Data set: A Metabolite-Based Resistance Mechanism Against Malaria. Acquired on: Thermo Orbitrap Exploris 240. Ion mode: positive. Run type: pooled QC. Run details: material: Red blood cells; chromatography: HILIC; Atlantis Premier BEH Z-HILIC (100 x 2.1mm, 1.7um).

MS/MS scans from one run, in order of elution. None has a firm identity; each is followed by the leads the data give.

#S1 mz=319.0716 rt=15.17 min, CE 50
77.9345=193 84.0813=196(C5H10N+) 112.0995=458 191.0657=182 221.0949=1000(C8H17N2O3S+ loss of H3PO4) 305.3156=195
ID: Likely formula C8H19N2O7PS ([M+H]+, ion C8H20N2O7PS+). Likely class: Organic phosphoric acids and derivatives. This scan alone may not settle the call.
Possible structures for C8H19N2O7PS [M+H]+ (probability): O=P(O)(O)OCCN1CCN(CCS(=O)(=O)O)CC1 (in silico) 0.19 | none of these 0.81

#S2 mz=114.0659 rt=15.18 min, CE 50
43.0177=69(C2H3O+ loss of C2H5N3) 44.0494=936(C2H6N+ loss of C2H2N2O) 67.0894=50 72.0808=143 79.9641=53 86.0605=50 86.0713=56(C3H8N3+ loss of CO) 114.0664=1000(C4H8N3O+ (precursor))
ID: [M+H]+ of C4H7N3O, probably Creatinine, CN1CC(=O)NC1=N. Likely class: Carboxylic acids and derivatives.
Possible structures for C4H7N3O [M+H]+ (probability): Creatinine, CN1CC(=O)NC1=N 0.87 | none of these 0.13

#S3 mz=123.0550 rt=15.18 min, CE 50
76.0939=52 80.0494=212(C5H6N+ loss of HNCO) 85.0465=18 95.8922=21 96.0445=41(C5H6NO+ loss of HCN) 123.0551=1000(C6H7N2O+ (precursor))
ID: Tentatively Isonicotinamide, NC(=O)c1ccncc1 or a related isomer (C6H6N2O, [M+H]+).
Possible structures for C6H6N2O [M+H]+ (probability): Nicotinamide, NC(=O)c1cccnc1 0.30 | Isonicotinamide, NC(=O)c1ccncc1 0.30 | none of these 0.40

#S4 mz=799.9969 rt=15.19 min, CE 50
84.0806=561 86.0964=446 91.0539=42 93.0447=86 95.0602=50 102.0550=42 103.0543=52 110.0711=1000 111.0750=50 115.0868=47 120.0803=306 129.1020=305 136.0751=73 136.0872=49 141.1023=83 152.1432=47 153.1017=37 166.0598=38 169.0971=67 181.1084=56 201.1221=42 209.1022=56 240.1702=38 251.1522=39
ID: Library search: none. Formula: undetermined. Small ions: 169.0971 C8H13N2O2+, 141.1023 C7H13N2O+, 129.1020 C6H13N2O+, 120.0803 C8H10N+, 110.0711 C5H8N3+, 103.0543 C8H7+, 95.0602 C5H7N2+, 93.0447 C5H5N2+, 86.0964 C5H12N+, 84.0806 C5H10N+. Possible markers: 120.0803 (phenylalanine immonium), 110.0711 (histidine immonium), 86.0964 (leucine or isoleucine immonium). The spectrum may be mixed.

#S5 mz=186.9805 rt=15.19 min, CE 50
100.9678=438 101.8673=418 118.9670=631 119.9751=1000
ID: Reads as inorganic or metal-containing ion.

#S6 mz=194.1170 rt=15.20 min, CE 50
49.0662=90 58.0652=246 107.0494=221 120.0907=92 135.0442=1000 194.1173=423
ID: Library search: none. Formula: undetermined. Precursor loses C3H9N to 135.0442. Small ions: 107.0494 C7H7O+, 58.0652 C3H8N+.

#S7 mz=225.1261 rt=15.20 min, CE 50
55.9291=288 58.0652=1000(C3H8N+) 168.0692=687(C5H14NO3S+ loss of C3H7N) 225.1275=465(C8H21N2O3S+ (precursor))
ID: Ion formula probably C8H21N2O3S+.

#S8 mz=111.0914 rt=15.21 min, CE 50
42.0338=15(C2H4N+ loss of C4H7N) 43.0542=13(C3H7+ loss of C3H4N2) 57.9117=10 66.0509=11 70.0605=20 70.0650=148(C4H8N+ loss of C2H3N) 111.0916=1000(C6H11N2+ (precursor))
ID: Ion formula probably C6H11N2+.
